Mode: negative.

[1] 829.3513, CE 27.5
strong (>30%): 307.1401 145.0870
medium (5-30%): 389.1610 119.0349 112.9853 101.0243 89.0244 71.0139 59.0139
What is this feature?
By mass alone: 145.0870 C7H13O3-, 101.0243 C4H5O3-, 89.0244 C3H5O3-, 71.0139 C3H3O2-, 59.0139 C2H3O2-. No confident formula. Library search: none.

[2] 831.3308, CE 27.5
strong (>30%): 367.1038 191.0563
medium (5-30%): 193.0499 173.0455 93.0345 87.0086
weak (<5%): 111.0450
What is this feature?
By mass alone: 93.0345 C6H5O-, 87.0086 C3H3O3-. No confident formula. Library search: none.

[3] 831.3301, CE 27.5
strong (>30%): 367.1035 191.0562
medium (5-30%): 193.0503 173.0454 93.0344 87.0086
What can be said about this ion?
By mass alone: 93.0344 C6H5O-, 87.0086 C3H3O3-. No confident formula. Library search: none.

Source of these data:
Source given for the study: Coptis chinensis
Acquired on: Q Exactive
Project: Reference metabolome of Coptis chinensis, several tissues, redundant spectra removed
